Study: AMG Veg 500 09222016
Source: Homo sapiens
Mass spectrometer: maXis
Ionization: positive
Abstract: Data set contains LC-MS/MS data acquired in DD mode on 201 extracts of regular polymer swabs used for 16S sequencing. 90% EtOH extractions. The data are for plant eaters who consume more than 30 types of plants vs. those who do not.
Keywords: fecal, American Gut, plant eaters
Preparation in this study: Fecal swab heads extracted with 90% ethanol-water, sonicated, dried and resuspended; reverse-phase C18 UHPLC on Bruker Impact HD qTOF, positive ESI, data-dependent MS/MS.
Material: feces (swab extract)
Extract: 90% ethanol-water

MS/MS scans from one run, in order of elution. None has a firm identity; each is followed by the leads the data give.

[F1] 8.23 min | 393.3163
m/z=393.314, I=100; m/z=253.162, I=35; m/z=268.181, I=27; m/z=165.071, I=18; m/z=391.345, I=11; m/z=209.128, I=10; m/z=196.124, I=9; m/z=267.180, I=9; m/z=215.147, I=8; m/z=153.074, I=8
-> Fragments with one fitting formula: 165.071 C13H9+.

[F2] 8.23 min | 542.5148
m/z=524.503, I=100, label=C33H66NO3+; m/z=525.507, I=29; m/z=270.282, I=28; m/z=542.518, I=25, label=precursor; m/z=252.273, I=13; m/z=142.027, I=11; m/z=506.493, I=9, label=C33H64NO2+; m/z=271.284, I=9; m/z=526.507, I=7; m/z=81.071, I=6
-> Ion C33H68NO4+, likely [M+H]+ of C33H67NO4; structure open. Class: Sphingolipids. A better scan would help confirm this.

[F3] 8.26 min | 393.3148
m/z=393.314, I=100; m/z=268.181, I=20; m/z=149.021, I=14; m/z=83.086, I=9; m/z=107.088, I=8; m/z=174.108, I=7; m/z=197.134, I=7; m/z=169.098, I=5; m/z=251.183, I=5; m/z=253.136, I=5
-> Fragments with one fitting formula: 83.086 C6H11+.

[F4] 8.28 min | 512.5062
m/z=494.491, I=100, label=C32H64NO2+; m/z=270.279, I=71, label=C17H36NO+; m/z=495.494, I=48; m/z=512.503, I=46, label=precursor; m/z=242.248, I=45, label=C15H32NO+; m/z=176.961, I=35; m/z=252.266, I=30; m/z=288.283, I=19; m/z=271.289, I=13; m/z=496.508, I=12
-> Tentative composition C32H66NO3+. A better scan would help confirm this.

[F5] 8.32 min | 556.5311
m/z=538.520, I=100, label=C34H68NO3+; m/z=268.264, I=72, label=C17H34NO+; m/z=124.088, I=71; m/z=539.522, I=42; m/z=520.508, I=37, label=C34H66NO2+; m/z=111.116, I=32, label=C8H15+; m/z=97.101, I=25, label=C7H13+; m/z=284.300, I=25; m/z=537.488, I=22; m/z=554.526, I=21
-> Tentative composition C34H70NO4+.

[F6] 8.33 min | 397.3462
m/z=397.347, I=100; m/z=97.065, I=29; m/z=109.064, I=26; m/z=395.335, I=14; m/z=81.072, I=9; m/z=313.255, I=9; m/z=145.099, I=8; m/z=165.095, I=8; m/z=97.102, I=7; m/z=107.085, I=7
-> Tentative composition C28H45O+.

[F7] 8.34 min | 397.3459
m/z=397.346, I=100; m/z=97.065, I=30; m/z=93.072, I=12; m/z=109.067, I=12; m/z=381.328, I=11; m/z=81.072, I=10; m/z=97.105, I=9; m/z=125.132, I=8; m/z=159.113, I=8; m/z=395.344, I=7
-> Tentative composition C28H45O+.

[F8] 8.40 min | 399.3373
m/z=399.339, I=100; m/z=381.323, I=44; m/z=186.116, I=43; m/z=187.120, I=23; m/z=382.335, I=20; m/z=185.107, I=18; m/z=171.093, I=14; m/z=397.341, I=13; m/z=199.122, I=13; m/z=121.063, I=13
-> Not annotated.

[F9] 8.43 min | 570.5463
m/z=552.535, I=100, label=C35H70NO3+; m/z=570.547, I=60, label=precursor; m/z=284.294, I=45, label=C18H38NO+; m/z=266.283, I=36, label=C18H36N+; m/z=145.099, I=13; m/z=302.307, I=13; m/z=567.456, I=12; m/z=553.539, I=12; m/z=534.520, I=11; m/z=254.285, I=10, label=C17H36N+
-> Ion C35H72NO4+, likely [M+H]+ of C35H71NO4; structure open. Class: Sphingolipids.

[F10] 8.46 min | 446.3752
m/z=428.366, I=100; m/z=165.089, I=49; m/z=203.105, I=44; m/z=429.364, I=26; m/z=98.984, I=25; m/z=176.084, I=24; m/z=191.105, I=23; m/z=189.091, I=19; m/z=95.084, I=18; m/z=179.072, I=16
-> Neutral losses: H2O to 428.366.

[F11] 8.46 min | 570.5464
m/z=552.536, I=100, label=C35H70NO3+; m/z=570.543, I=81, label=precursor; m/z=284.295, I=54, label=C18H38NO+; m/z=553.543, I=27; m/z=534.528, I=21, label=C35H68NO2+; m/z=266.284, I=17, label=C18H36N+; m/z=131.086, I=11, label=C10H11+; m/z=268.237, I=10; m/z=272.261, I=10; m/z=285.297, I=10
-> Likely the lipid Cer 35:0;O3 (C35H71NO4, [M+H]+).

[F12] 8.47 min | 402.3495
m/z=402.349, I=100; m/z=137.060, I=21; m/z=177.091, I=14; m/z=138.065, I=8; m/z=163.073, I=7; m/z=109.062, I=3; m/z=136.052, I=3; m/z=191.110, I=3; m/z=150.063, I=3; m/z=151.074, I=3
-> Unknown.

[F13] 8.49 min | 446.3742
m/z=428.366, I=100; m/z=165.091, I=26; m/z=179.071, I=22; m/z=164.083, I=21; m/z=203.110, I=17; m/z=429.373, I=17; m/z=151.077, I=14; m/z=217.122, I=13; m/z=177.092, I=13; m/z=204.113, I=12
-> Formula candidates: C27H48N3O2+, score 0.88. If right, neutral C27H47N3O2, [M+H]+. Under C27H48N3O2+: assigned ions: 428.366 C27H46N3O+, 217.122 C14H17O2+, 204.113 C11H14N3O+, 165.091 C10H13O2+, 164.083 C8H10N3O+. Neutral losses: H2O to 428.366.

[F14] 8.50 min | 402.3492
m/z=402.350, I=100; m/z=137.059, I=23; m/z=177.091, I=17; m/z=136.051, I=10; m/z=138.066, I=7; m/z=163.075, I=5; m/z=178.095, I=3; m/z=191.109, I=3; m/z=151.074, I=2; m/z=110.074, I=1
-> Fragments with one fitting formula: 138.066 C6H8N3O+.

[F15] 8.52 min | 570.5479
m/z=552.536, I=100, label=C35H70NO3+; m/z=570.547, I=58, label=precursor; m/z=553.540, I=36; m/z=284.297, I=25; m/z=534.526, I=19, label=C35H68NO2+; m/z=266.284, I=13, label=C18H36N+; m/z=109.102, I=11, label=C8H13+; m/z=554.542, I=7; m/z=302.304, I=6, label=C18H40NO2+; m/z=123.118, I=5
-> Tentatively the lipid Cer 35:0;O3 (C35H71NO4, [M+H]+).

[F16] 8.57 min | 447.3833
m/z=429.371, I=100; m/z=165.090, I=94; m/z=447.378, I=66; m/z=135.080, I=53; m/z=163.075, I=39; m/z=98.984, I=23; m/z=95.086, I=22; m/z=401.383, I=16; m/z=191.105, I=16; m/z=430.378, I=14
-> Neutral losses: H2O to 429.371. Fragments with one fitting formula: 95.086 C7H11+.

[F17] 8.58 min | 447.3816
m/z=165.090, I=100, label=C10H13O2+; m/z=429.375, I=68, label=C29H49O2+; m/z=447.386, I=50, label=precursor; m/z=135.081, I=32, label=C9H11O+; m/z=163.075, I=26, label=C10H11O2+; m/z=430.378, I=18; m/z=181.087, I=10, label=C10H13O3+; m/z=107.086, I=9, label=C8H11+; m/z=166.092, I=9; m/z=137.098, I=9
-> Ion C29H51O3+, likely [M+H]+ of C29H50O3; structure open. Class: Prenol lipids.
Possible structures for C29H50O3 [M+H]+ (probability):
- Tocopherylquinone, CC1=C(C)C(=O)C(CCC(C)(O)CCCC(C)CCCC(C)CCCC(C)C)=C(C)C1=O: 50%
- CC1=C(C)C(=O)C2(CCC(C)CCCC(C)CCCC(C)CCCC(C)C)OC2(C)C1=O: 6%
- CC1=C(C)C2=C(CCC(C)(CCCC(C)CCCC(C)CCCC(C)C)O2)C(C)(O)C1=O: 6%
- Cc1c(O)c(C)c2c(c1CO)OC(C)(CCCC(C)CCCC(C)CCCC(C)C)CC2: 5%
- CC1=C(C)C(C)(O)C(=O)C2=C1OC(C)(CCCC(C)CCCC(C)CCCC(C)C)CC2: 4%
- none of these: 29%

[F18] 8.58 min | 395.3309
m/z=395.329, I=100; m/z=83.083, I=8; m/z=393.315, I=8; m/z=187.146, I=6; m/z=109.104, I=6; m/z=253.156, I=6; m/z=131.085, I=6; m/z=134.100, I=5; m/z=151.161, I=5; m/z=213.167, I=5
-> Tentative composition C28H43O+. A better scan would help confirm this.

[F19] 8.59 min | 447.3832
m/z=165.091, I=100, label=C10H13O2+; m/z=429.371, I=59, label=C29H49O2+; m/z=447.382, I=54, label=precursor; m/z=163.076, I=36, label=C10H11O2+; m/z=135.080, I=32, label=C9H11O+; m/z=430.378, I=17; m/z=98.984, I=12; m/z=107.084, I=9; m/z=166.097, I=8; m/z=181.087, I=6
-> Ion C29H51O3+, likely [M+H]+ of C29H50O3; structure open. Class: Prenol lipids.
Possible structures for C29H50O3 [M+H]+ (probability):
- Tocopherylquinone, CC1=C(C)C(=O)C(CCC(C)(O)CCCC(C)CCCC(C)CCCC(C)C)=C(C)C1=O: 50%
- CC1=C(C)C(=O)C2(CCC(C)CCCC(C)CCCC(C)CCCC(C)C)OC2(C)C1=O: 6%
- CC1=C(C)C2=C(CCC(C)(CCCC(C)CCCC(C)CCCC(C)C)O2)C(C)(O)C1=O: 6%
- Cc1c(O)c(C)c2c(c1CO)OC(C)(CCCC(C)CCCC(C)CCCC(C)C)CC2: 5%
- CC1=C(C)C(C)(O)C(=O)C2=C1OC(C)(CCCC(C)CCCC(C)CCCC(C)C)CC2: 4%
- none of these: 29%

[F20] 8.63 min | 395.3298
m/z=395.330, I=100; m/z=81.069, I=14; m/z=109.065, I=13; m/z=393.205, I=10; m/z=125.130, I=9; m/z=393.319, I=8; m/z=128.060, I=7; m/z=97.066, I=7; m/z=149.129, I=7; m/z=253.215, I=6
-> Tentative composition C28H43O+. A better scan would help confirm this.

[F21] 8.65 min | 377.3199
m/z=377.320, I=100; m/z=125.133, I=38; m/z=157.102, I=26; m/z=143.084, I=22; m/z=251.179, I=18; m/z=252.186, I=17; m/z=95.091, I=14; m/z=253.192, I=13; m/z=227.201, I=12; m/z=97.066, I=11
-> The ion is C28H41+. A better scan would help confirm this.

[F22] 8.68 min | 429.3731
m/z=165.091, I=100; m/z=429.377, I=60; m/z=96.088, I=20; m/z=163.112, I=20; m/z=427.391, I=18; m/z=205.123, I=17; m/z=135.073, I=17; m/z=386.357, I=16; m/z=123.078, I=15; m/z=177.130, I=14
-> Formula candidates: C29H49O2+, score 0.51. Under C29H49O2+: main product ions: 205.123 C13H17O2+, 165.091 C10H13O2+, 163.112 C11H15O+.

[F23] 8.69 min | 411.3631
m/z=411.362, I=100; m/z=109.064, I=26, label=C7H9O+; m/z=97.063, I=20; m/z=409.356, I=6; m/z=313.257, I=5; m/z=81.070, I=5, label=C6H9+; m/z=139.149, I=5, label=C10H19+; m/z=83.086, I=4, label=C6H11+; m/z=109.099, I=4; m/z=111.117, I=3, label=C8H15+
-> Tentative composition C29H47O+. A better scan would help confirm this.
Possible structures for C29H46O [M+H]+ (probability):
- Stigmasta-4,22-dien-3-one, CCC(C=CC(C)C1CCC2C3CCC4=CC(=O)CCC4(C)C3CCC12C)C(C)C: 11%
- C=C(C)C(C)(C)CCC(C)C1CCC2C3CCC4=CC(=O)CCC4(C)C3CCC12C: 9%
- C=C(CCC(C)C1CCC2C3CCC4=CC(=O)CCC4(C)C3CCC12C)C(C)(C)C: 8%
- CCC(=CCC(C)C)C(C)C1CCC2C3CCC4=CC(=O)CCC4(C)C3CCC12C: 5%
- Stigmasta-4,25-dien-3-one, C=C(C)C(CC)CCC(C)C1CCC2C3CCC4=CC(=O)CCC4(C)C3CCC12C: 4%
- none of these: 63%

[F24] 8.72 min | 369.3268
m/z=369.327, I=100, label=precursor; m/z=187.123, I=54, label=C12H15N2+; m/z=186.115, I=10, label=C12H14N2+•; m/z=188.128, I=9; m/z=185.110, I=9; m/z=172.096, I=8; m/z=213.134, I=6; m/z=159.094, I=5; m/z=197.104, I=5; m/z=202.122, I=5
-> Tentative composition C25H41N2+. Class: Azoles.

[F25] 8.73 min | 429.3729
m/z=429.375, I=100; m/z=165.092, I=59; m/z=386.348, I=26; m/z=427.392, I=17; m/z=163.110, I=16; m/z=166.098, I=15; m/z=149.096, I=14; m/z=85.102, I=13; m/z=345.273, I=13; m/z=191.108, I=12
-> The ion is C29H49O2+.

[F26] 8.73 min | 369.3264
m/z=369.328, I=100, label=precursor; m/z=187.123, I=43, label=C12H15N2+; m/z=213.137, I=14, label=C14H17N2+; m/z=186.111, I=12; m/z=199.118, I=10; m/z=188.122, I=9; m/z=185.108, I=7, label=C12H13N2+; m/z=172.100, I=6, label=C11H12N2+•; m/z=367.329, I=6; m/z=149.133, I=4, label=C11H17+
-> Tentative composition C25H41N2+. A better scan would help confirm this.

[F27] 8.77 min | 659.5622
m/z=359.295, I=100, label=C24H39O2+; m/z=283.263, I=87, label=C18H35O2+; m/z=149.133, I=41, label=C11H17+; m/z=360.298, I=32; m/z=265.254, I=29, label=C18H33O+; m/z=299.258, I=28, label=C18H35O3+; m/z=135.116, I=27, label=C10H15+; m/z=121.101, I=24, label=C9H13+; m/z=341.287, I=17; m/z=284.271, I=17
-> Ion C42H75O5+, likely [M+H]+ of C42H74O5; structure open. Class: Steroids and steroid derivatives.

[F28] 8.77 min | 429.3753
m/z=429.371, I=100, label=precursor; m/z=165.091, I=83, label=C10H13O2+; m/z=97.102, I=25, label=C7H13+; m/z=163.111, I=24, label=C11H15O+; m/z=191.107, I=20, label=C12H15O2+; m/z=427.396, I=19; m/z=205.121, I=17; m/z=111.118, I=13; m/z=137.094, I=12; m/z=83.087, I=11
-> The ion is C29H49O2+. A better scan would help confirm this.

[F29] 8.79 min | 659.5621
m/z=359.294, I=100, label=C24H39O2+; m/z=283.264, I=79, label=C18H35O2+; m/z=299.258, I=31, label=C18H35O3+; m/z=265.254, I=31, label=C18H33O+; m/z=135.116, I=23; m/z=149.134, I=19; m/z=195.137, I=17; m/z=341.280, I=17; m/z=360.301, I=16, label=C24H40O2+•; m/z=95.085, I=13, label=C7H11+
-> Ion C42H75O5+, likely [M+H]+ of C42H74O5; structure open.

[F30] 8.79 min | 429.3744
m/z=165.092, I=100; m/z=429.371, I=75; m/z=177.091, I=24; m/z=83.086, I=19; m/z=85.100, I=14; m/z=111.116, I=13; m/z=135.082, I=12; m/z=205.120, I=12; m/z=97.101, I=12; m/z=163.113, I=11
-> The ion is C29H49O2+. A better scan would help confirm this.
